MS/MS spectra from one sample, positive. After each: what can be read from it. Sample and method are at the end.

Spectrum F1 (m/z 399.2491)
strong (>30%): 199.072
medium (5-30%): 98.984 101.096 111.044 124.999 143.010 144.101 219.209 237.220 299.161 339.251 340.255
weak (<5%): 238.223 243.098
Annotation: [M+H]+ of C18H39O7P; probably Tri(butoxyethyl)phosphate, CCCCOCCOP(=O)(OCCOCCCC)OCCOCCCC or a near isomer. Likely class: Organic phosphoric acids and derivatives. Estimated probability 0.87. Retention 738 s.
Candidates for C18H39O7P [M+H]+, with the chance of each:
  Tri(butoxyethyl)phosphate, CCCCOCCOP(=O)(OCCOCCCC)OCCOCCCC: 0.44
  not listed: 0.56
Assigned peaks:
  299.161: C12H28O6P+ loss of C6H12O
  243.098: C8H20O6P+ loss of C10H20O
  237.220: C16H29O+ loss of C2H11O6P
  219.209: C16H27+ loss of C2H13O7P
  199.072: C6H16O5P+
  143.010: C2H8O5P+
  124.999: C2H6O4P+
  111.044: C6H7O2+
  101.096: C6H13O+
  98.984: H4O4P+

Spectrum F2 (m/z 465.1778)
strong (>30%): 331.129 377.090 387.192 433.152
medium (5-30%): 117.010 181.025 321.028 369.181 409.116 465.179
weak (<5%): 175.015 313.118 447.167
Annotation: Neutral losses: CH4O to 433.152, C4H8 to 409.116. Retention 745 s.

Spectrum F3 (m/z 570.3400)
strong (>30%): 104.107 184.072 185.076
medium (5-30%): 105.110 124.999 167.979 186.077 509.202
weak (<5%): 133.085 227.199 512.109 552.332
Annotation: Tentatively the lipid LPC 22:6 (C30H50NO7P, [M+H]+). What was isolated is the M+2 isotope of that ion. Estimated probability 0.66. Retention 770 s.

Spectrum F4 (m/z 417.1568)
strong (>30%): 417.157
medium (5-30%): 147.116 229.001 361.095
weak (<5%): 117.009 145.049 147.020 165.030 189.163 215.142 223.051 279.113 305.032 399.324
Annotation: Likely formula C19H30O6P2 ([M+H]+, ion C19H31O6P2+). Estimated probability 0.81. Retention 777 s.
Candidates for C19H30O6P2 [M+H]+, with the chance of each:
  CC(C)(C)c1ccc(OP2OCC3(COP(O)OC3)CO2)c(C(C)(C)C)c1: 0.57
  not listed: 0.43
Assigned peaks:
  417.157: precursor
  361.095: C15H23O6P2+ loss of C4H8
  305.032: C11H15O6P2+ loss of C8H16
  279.113: C15H20O3P+ loss of C4H11O3P
  229.001: C5H11O6P2+ loss of C14H20
  223.051: C11H12O3P+ loss of C8H19O3P
  215.142: C15H19O+
  189.163: C14H21+
  147.116: C11H15+
  147.020: C5H8O3P+

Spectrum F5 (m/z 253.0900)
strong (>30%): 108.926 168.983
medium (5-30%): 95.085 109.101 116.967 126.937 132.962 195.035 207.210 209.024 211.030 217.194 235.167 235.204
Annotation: Fragments with one fitting formula: 109.101 C8H13+, 95.085 C7H11+. Retention 789 s.

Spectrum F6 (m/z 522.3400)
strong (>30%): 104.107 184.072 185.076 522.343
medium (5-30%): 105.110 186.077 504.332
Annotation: Neutral losses: H2O to 504.332. Fragments with one fitting formula: 104.107 C5H14NO+. Often a marker: 104.107 (choline); isomers are possible. Retention 810 s.

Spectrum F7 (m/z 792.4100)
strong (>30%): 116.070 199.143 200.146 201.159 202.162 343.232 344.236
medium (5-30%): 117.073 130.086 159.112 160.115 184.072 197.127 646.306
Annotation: Fragments with one fitting formula: 130.086 C6H12NO2+, 116.070 C5H10NO2+. Retention 846 s.

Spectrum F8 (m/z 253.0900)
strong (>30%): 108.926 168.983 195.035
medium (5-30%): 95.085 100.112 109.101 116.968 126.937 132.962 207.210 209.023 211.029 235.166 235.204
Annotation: Fragments with one fitting formula: 109.101 C8H13+, 95.085 C7H11+. Retention 850 s.

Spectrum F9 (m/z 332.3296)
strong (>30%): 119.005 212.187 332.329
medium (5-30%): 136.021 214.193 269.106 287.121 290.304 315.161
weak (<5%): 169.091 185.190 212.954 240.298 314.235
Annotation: Ion formula C23H42N+; adduct and structure open. A better scan would help confirm this. Much of the strong signal is not assigned to this ion. Retention 870 s.

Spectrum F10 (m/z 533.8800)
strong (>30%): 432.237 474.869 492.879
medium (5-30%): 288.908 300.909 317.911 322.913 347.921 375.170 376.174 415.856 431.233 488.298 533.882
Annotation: Reads as inorganic or metal-containing ion. Estimated probability 0.80. Retention 884 s.

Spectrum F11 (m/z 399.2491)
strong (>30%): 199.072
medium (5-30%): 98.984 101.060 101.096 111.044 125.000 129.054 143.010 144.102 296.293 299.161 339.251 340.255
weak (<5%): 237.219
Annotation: [M+H]+ of C18H39O7P; probably Tri(butoxyethyl)phosphate, CCCCOCCOP(=O)(OCCOCCCC)OCCOCCCC or a near isomer. Likely class: Organic phosphoric acids and derivatives. Estimated probability 0.87. Retention 890 s.
Candidates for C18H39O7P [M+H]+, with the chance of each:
  Tri(butoxyethyl)phosphate, CCCCOCCOP(=O)(OCCOCCCC)OCCOCCCC: 0.44
  not listed: 0.56
Assigned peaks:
  299.161: C12H28O6P+ loss of C6H12O
  199.072: C6H16O5P+
  143.010: C2H8O5P+
  129.054: C6H9O3+
  125.000: C2H6O4P+
  111.044: C6H7O2+
  101.096: C6H13O+
  101.060: C5H9O2+
  98.984: H4O4P+

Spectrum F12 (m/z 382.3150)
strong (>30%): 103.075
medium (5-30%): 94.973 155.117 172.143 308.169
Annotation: Formula candidates: C20H40N5O2+, score 0.21. Fragments with one fitting formula: 172.143 C8H18N3O+, 103.075 C5H11O2+. Retention 897 s.

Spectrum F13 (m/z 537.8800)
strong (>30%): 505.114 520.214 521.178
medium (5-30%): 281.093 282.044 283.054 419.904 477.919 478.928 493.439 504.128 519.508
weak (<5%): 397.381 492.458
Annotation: Reads as inorganic or metal-containing ion. A better scan would help confirm this. Estimated probability 0.77. Retention 900 s.

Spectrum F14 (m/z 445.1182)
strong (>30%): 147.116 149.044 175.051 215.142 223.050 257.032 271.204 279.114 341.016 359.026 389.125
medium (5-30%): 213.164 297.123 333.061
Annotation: Reads as siloxane background ion. Estimated probability 0.95. Retention 909 s.

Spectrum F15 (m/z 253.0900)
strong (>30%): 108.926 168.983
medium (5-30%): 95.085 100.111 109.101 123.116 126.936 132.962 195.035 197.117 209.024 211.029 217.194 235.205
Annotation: Fragments with one fitting formula: 123.116 C9H15+, 109.101 C8H13+, 95.085 C7H11+. Retention 914 s.

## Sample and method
Sample origin: Mus musculus
Acquired on: LTQ Orbitrap Velos
This injection: material: lung; method: lipidomics LC-MS/MS positive mode, LTQ Orbitrap Velos; time: 1 days
Dataset: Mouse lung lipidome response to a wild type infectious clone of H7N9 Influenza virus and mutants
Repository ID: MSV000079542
